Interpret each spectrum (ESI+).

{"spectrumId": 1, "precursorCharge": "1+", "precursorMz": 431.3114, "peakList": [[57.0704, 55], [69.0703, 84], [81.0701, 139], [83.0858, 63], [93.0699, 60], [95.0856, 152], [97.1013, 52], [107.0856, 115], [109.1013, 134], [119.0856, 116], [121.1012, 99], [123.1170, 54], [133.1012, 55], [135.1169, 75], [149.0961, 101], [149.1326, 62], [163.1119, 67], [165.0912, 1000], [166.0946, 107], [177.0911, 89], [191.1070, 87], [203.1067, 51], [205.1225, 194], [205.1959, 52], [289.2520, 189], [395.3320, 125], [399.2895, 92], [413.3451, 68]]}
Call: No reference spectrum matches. Formula candidates: C22H43N2O6+, score 0.26. Low-mass fragments fit 149.1326 C11H17+, 135.1169 C10H15+, 133.1012 C10H13+, 123.1170 C9H15+, 121.1012 C9H13+, 119.0856 C9H11+, 109.1013 C8H13+, 107.0856 C8H11+, 97.1013 C7H13+, 95.0856 C7H11+, 93.0699 C7H9+, 83.0858 C6H11+, 81.0701 C6H9+, 69.0703 C5H9+, 57.0704 C4H9+. Retention 5.7 min.

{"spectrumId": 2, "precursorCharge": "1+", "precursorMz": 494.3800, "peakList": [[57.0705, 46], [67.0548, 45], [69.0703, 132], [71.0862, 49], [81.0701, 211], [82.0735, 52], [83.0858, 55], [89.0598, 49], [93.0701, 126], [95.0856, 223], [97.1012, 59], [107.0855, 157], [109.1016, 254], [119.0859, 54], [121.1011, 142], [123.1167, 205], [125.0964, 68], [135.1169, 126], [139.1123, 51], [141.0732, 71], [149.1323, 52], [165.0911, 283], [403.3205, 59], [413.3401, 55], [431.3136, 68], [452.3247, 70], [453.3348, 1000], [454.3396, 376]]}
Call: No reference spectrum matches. No formula scored well. Low-mass fragments fit 149.1323 C11H17+, 139.1123 C9H15O+, 135.1169 C10H15+, 123.1167 C9H15+, 121.1011 C9H13+, 119.0859 C9H11+, 109.1016 C8H13+, 107.0855 C8H11+, 97.1012 C7H13+, 95.0856 C7H11+, 93.0701 C7H9+, 83.0858 C6H11+, 81.0701 C6H9+, 69.0703 C5H9+. Retention 5.7 min.

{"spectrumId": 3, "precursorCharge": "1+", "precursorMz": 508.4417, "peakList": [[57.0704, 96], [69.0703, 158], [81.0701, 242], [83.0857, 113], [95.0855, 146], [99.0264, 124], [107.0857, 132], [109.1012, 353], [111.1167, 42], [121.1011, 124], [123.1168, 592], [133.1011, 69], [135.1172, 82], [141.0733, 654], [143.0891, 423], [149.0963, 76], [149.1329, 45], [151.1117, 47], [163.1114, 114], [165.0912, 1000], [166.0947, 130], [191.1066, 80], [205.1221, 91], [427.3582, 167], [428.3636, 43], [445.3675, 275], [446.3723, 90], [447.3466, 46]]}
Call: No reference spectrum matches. No formula scored well. Low-mass fragments fit 135.1172 C10H15+, 133.1011 C10H13+, 123.1168 C9H15+, 121.1011 C9H13+, 109.1012 C8H13+, 107.0857 C8H11+, 95.0855 C7H11+, 83.0857 C6H11+, 81.0701 C6H9+, 69.0703 C5H9+, 57.0704 C4H9+. Retention 5.7 min.

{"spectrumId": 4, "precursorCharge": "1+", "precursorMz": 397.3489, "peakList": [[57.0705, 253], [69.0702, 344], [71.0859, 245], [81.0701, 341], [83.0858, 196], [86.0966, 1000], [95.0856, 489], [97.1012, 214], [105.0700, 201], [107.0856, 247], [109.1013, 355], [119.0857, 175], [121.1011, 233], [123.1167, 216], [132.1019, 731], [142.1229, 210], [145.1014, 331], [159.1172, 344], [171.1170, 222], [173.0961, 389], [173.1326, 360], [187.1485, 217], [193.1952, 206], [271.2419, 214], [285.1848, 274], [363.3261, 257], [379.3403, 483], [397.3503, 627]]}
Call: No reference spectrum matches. No formula scored well. Neutral losses: H2O to 379.3403. Low-mass fragments fit 173.1326 C13H17+, 171.1170 C13H15+, 159.1172 C12H15+, 145.1014 C11H13+, 123.1167 C9H15+, 121.1011 C9H13+, 119.0857 C9H11+, 109.1013 C8H13+, 107.0856 C8H11+, 105.0700 C8H9+, 97.1012 C7H13+, 95.0856 C7H11+, 86.0966 C5H12N+, 83.0858 C6H11+, 81.0701 C6H9+, 71.0859 C5H11+, 69.0702 C5H9+, 57.0705 C4H9+. Commonly read as 86.0966 (leucine or isoleucine immonium), though other structures fit. Retention 5.7 min.

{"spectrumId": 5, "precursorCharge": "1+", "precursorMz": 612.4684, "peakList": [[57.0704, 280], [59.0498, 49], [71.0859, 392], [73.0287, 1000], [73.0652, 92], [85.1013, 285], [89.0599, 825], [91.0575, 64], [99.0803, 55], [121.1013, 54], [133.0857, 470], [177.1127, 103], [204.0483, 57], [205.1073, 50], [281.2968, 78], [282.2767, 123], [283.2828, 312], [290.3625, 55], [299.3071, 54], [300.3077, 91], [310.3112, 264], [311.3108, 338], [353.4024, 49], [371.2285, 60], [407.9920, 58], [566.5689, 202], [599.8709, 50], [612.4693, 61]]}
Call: The ion is C31H66NO10+. A better scan would help confirm this. Estimated probability 0.97. Retention 5.8 min.
Peaks: 57.0704: C4H9+; 59.0498: C3H7O+; 71.0859: C5H11+; 73.0287: C3H5O2+; 73.0652: C4H9O+; 85.1013: C6H13+; 89.0599: C4H9O2+; 99.0803: C6H11O+; 121.1013: C9H13+; 133.0857: C6H13O3+; 177.1127: C8H17O4+; 205.1073: C9H17O5+; 310.3112: C20H40NO+; 371.2285: C16H35O9+; 612.4693: C31H66NO10+ precursor

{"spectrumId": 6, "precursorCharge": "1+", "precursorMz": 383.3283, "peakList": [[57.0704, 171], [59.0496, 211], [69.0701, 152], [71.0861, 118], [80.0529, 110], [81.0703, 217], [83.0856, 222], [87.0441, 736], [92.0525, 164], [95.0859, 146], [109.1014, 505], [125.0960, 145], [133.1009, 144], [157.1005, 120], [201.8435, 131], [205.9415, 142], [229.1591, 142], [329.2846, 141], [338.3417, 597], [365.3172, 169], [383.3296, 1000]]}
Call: Tentative composition C27H43O+. A better scan would help confirm this. Estimated probability 0.74. Retention 5.9 min.
Chance of each structure: 7% alfacalcidol, C=C1C(=CC=C2CCCC3(C)C2CCC3C(C)CCCC(C)C)CC(O)CC1O as [M+H-H2O]+; 5% 20,22-dihydroxycholesterol, CC(C)CCC(O)C(C)(O)C1CCC2C3CC=C4CC(O)CCC4(C)C3CCC21C as [M+H-2H2O]+; 3% cholestan-6-oxo-3,5-diol (LMST01010126), CC(C)CCCC(C)C1CCC2C3CC(=O)C4(O)CC(O)CCC4(C)C3CCC12C as [M+H-2H2O]+; 3% CC(C)CCCC(C)C1CCC2C3C(CCC12C)C1(C)CCC(O)CC1=CC3(O)O as [M+H-2H2O]+; 82% other
Peaks: 57.0704: C4H9+; 59.0496: C3H7O+; 69.0701: C5H9+; 71.0861: C5H11+; 81.0703: C6H9+; 83.0856: C6H11+; 95.0859: C7H11+; 109.1014: C8H13+; 125.0960: C8H13O+; 133.1009: C10H13+; 157.1005: C12H13+; 229.1591: C16H21O+; 329.2846: C23H37O+ (C4H6 lost); 383.3296: C27H43O+ precursor

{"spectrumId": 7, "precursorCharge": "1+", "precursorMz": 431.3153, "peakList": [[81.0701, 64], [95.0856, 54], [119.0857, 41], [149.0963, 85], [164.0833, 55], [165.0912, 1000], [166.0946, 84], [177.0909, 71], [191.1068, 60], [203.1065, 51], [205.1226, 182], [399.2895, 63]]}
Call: C27H43O4+; most likely C27H42O4 as [M+H]+. No structure assigned. Class: Prenol lipids. Estimated probability 0.79. Retention 6.1 min.
Chance of each structure for C27H42O4 [M+H]+: 9% COC(=O)CCC(C)=CCCC(C)CCCC1(C)CCc2c(C)c(O)c(C)c(C)c2O1 (in silico); 6% Cc1c(C)c2c(c(C)c1OCCC(=O)O)CCC(C)(C=CCC(C)CCCC(C)C)O2; 4% CCCCCCCC=CC1(C)CCc2c(C)c(OCCCCC(=O)O)c(C)c(C)c2O1; 81% other
Peaks: 81.0701: C6H9+; 95.0856: C7H11+; 119.0857: C9H11+; 149.0963: C10H13O+; 165.0912: C10H13O2+; 177.0909: C11H13O2+; 191.1068: C12H15O2+; 203.1065: C13H15O2+; 205.1226: C13H17O2+; 399.2895: C26H39O3+ (CH4O lost)

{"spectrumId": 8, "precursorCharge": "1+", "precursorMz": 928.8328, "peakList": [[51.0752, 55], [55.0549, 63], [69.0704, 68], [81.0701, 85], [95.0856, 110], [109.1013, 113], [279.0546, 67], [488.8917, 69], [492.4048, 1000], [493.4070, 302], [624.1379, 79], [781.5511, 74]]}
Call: Tentative composition C59H110NO6+. Class: Glycerolipids. Estimated probability 0.86. Retention 6.1 min.
Peaks: 55.0549: C4H7+; 69.0704: C5H9+; 81.0701: C6H9+; 95.0856: C7H11+; 109.1013: C8H13+; 492.4048: C30H54NO4+

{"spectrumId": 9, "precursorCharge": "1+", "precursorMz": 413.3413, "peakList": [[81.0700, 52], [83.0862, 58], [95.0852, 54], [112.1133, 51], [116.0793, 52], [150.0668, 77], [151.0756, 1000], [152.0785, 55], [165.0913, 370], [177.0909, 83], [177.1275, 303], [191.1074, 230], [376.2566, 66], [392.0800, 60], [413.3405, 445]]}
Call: Tentatively CC(C)=CCCC(C)CCCC(C)=CCCC1(C)CCc2cc(O)c(C)c(C)c2O1 or a related isomer (C28H44O2, [M+H]+). Class: Prenol lipids. Estimated probability 0.50. Retention 6.1 min.
Chance of each structure for C28H44O2 [M+H]+: 30% CC(C)=CCCC(C)CCCC(C)=CCCC1(C)CCc2cc(O)c(C)c(C)c2O1; 18% CC(=CCCC1(C)CCc2c(C)c(O)cc(C)c2O1)CCC=C(C)CCCC(C)C; 4% C=CC(C(C)CCC=C(C)CCCC(C)C)C1(C)CCc2c(C)c(O)cc(C)c2O1; 48% other
Peaks: 81.0700: C6H9+; 83.0862: C6H11+; 95.0852: C7H11+; 151.0756: C9H11O2+; 165.0913: C10H13O2+; 177.0909: C11H13O2+; 177.1275: C12H17O+; 191.1074: C12H15O2+; 413.3405: C28H45O2+ precursor

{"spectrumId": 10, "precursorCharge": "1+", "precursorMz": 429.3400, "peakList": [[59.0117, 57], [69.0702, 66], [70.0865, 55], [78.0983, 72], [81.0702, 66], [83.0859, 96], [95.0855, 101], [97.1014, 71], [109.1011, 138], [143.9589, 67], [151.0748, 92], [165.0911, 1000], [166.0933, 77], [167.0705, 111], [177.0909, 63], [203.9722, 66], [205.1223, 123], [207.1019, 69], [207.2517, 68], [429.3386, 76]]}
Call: Tentative composition C28H45O3+. Estimated probability 0.53. Retention 6.1 min.
Peaks: 69.0702: C5H9+; 81.0702: C6H9+; 83.0859: C6H11+; 95.0855: C7H11+; 97.1014: C7H13+; 109.1011: C8H13+; 151.0748: C9H11O2+; 165.0911: C10H13O2+; 167.0705: C9H11O3+; 177.0909: C11H13O2+; 205.1223: C13H17O2+; 207.1019: C12H15O3+; 429.3386: C28H45O3+ precursor

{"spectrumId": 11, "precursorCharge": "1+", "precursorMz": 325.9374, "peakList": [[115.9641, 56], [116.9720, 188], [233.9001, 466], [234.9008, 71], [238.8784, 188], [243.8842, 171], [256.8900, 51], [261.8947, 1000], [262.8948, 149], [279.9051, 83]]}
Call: Likely inorganic or metal-containing ion. Estimated probability 0.80. Retention 6.5 min.

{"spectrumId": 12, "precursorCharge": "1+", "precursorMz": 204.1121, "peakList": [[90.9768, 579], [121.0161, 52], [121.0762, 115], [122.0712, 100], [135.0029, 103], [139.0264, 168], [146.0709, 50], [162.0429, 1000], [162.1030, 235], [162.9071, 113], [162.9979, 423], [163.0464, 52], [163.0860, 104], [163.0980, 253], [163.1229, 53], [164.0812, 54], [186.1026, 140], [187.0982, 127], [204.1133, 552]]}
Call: Tentative composition C11H14N3O+. This spectrum alone may not be enough to confirm it. Retention 7.2 min.

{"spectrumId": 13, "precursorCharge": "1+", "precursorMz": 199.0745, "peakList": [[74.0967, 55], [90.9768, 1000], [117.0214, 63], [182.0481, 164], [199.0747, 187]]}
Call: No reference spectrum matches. No formula scored well. Neutral losses: NH3 to 182.0481. Low-mass fragments fit 74.0967 C4H12N+. Retention 7.7 min.

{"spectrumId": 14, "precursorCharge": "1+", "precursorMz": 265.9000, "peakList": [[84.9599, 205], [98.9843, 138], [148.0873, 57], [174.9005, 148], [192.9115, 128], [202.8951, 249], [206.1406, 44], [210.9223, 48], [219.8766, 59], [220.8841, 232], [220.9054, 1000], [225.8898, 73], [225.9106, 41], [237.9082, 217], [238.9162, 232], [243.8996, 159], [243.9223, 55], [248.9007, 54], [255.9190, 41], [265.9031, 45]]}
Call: Likely inorganic or metal-containing ion. Estimated probability 0.80. Retention 7.9 min.

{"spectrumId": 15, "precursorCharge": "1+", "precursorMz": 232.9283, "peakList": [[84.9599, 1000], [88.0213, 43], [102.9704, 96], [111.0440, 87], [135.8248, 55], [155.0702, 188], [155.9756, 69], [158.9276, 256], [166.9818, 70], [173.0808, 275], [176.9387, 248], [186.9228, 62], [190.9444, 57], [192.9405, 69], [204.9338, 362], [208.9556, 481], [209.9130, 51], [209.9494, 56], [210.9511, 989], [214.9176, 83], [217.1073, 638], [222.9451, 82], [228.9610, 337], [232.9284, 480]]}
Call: Likely inorganic or metal-containing ion. Estimated probability 0.80. Retention 8.0 min.

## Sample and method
Source: Rattus norvegicus
Instrument: Q Exactive
This injection: material: feces
Title: ONR RatStudy
Tags: Sleep Deprivation
